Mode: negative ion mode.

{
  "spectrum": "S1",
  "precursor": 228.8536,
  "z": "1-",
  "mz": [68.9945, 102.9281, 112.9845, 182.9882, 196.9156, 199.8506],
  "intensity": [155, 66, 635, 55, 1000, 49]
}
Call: Reads as inorganic or metal-containing ion. The spectrum may be mixed. RT = 3.3 min Energy setting: 30.

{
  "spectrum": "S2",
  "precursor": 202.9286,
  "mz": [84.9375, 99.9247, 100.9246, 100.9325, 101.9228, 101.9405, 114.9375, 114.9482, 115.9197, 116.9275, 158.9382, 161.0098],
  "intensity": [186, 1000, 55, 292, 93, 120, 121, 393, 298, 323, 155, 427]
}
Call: Reads as inorganic or metal-containing ion. RT = 3.3 min Energy setting: 30.

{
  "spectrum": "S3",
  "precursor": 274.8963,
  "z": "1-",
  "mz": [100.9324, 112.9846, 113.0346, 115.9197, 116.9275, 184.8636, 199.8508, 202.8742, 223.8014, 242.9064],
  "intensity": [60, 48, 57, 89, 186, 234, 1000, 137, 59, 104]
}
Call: Reads as inorganic or metal-containing ion. RT = 3.3 min Energy setting: 30.

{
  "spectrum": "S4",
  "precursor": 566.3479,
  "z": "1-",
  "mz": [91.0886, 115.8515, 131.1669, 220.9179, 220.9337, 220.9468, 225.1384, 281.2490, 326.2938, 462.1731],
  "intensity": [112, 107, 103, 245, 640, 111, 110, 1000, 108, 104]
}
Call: The ion is C27H53NO9P-. A better scan would help confirm this. Some main peaks are unassigned, so the spectrum may be mixed. RT = 3.2 min Energy setting: 30.

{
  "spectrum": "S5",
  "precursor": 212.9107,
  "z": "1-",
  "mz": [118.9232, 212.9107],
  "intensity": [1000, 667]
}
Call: Reads as inorganic or metal-containing ion. RT = 3.3 min Energy setting: 30.

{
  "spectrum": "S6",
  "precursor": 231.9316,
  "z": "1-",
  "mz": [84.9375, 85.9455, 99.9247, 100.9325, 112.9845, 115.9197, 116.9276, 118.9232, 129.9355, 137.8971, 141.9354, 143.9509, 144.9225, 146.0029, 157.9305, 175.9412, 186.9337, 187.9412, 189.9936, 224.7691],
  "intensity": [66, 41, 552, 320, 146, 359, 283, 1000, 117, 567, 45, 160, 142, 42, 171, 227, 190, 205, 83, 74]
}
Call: Reads as inorganic or metal-containing ion. RT = 3.3 min Energy setting: 30.

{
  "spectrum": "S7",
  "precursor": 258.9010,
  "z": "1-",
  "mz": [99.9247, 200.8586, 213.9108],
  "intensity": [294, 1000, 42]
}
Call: Reads as inorganic or metal-containing ion. RT = 3.2 min Energy setting: 30.

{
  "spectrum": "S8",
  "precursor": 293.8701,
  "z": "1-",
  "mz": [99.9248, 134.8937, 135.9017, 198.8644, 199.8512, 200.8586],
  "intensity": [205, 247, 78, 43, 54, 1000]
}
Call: Reads as inorganic or metal-containing ion. RT = 3.2 min Energy setting: 30.

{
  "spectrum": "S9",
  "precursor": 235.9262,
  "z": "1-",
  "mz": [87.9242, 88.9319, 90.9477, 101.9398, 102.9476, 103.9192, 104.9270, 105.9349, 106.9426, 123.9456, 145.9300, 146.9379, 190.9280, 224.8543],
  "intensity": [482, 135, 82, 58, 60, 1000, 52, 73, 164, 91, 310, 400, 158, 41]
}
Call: Reads as inorganic or metal-containing ion. RT = 3.3 min Energy setting: 30.

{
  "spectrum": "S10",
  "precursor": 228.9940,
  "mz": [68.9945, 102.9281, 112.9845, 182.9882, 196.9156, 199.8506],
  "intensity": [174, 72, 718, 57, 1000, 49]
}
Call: The ion is C4H3F6O4-. The spectrum may be mixed. RT = 3.2 min Energy setting: 30.

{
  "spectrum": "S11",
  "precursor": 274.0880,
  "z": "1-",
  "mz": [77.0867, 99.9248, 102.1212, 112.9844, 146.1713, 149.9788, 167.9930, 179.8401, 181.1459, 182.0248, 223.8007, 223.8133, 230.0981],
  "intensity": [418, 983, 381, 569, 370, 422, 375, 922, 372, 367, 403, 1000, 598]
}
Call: Tentative composition C15H13FNO3-. Some main peaks are unassigned, so the spectrum may be mixed. RT = 3.3 min Energy setting: 30.

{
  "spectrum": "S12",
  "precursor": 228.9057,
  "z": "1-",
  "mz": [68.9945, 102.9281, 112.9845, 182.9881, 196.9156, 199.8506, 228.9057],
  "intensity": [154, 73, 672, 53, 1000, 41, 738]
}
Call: Reads as inorganic or metal-containing ion. RT = 3.2 min Energy setting: 30.

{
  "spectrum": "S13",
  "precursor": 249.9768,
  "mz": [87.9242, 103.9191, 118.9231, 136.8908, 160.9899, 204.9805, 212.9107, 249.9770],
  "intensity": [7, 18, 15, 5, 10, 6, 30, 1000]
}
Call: Reads as inorganic or metal-containing ion. RT = 3.3 min Energy setting: 30.

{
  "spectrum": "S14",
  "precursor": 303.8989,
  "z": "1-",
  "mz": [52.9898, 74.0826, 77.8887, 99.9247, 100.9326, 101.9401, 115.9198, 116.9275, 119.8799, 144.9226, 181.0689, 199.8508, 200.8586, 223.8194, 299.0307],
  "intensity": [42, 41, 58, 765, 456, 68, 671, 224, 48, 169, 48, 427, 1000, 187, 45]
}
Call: Reads as inorganic or metal-containing ion. RT = 3.3 min Energy setting: 30.

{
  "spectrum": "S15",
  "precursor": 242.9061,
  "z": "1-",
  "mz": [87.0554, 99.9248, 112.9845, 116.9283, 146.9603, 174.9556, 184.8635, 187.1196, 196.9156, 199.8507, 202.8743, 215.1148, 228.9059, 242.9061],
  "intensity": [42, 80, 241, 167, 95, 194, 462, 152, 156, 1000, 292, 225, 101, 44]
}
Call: Reads as inorganic or metal-containing ion. RT = 3.2 min Energy setting: 30.

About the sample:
Mass spectrometer: Thermo Q Exactive HF-X Orbitrap
This injection: run type: pooled QC; method: reversed phase C30, polarity switching; sample source: Plasma VLDL Fraction; sec fraction: QC Pool; material: Blood (plasma); chromatography: Reversed phase; Thermo Accucore C30 (150 x 2.1 mm, 2.6 µm)
Title: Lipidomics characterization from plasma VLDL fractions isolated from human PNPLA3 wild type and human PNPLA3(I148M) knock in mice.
